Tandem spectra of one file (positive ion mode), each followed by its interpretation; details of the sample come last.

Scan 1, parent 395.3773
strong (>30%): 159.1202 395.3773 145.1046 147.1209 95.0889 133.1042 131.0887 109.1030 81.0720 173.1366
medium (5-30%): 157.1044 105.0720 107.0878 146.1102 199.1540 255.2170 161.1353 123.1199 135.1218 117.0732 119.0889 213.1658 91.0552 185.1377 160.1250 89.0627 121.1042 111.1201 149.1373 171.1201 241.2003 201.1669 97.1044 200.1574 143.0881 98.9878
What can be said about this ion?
Fragments with one fitting formula: 109.1030 C8H13+. Formula: undetermined. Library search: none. Observed at 7.8 min.

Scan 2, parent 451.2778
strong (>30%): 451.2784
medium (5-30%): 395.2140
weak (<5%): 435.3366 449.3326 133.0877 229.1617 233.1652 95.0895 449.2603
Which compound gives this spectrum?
Ion formula probably C27H40NaO4+. Another ion of the same compound would help confirm this. Observed at 7.9 min.

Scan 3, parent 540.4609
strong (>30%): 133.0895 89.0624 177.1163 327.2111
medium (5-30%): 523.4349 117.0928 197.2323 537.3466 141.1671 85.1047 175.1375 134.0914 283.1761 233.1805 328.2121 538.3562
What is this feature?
Ion formula probably C32H62NO5+. A better scan would help confirm this. Observed at 7.9 min.
Assigned peaks: m/z 523.4349 C32H59O5+ loss of NH3 | m/z 117.0928 C6H13O2+

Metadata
Organism: Homo sapiens
Acquired on: maXis
Study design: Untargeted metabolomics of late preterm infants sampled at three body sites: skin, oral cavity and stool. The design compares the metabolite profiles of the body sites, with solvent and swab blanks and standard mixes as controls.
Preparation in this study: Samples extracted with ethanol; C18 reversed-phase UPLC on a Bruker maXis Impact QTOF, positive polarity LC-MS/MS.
Clinical group: healthy late preterm infant
Material: feces
Method: C18 RP-UPLC maXis Impact positive mode
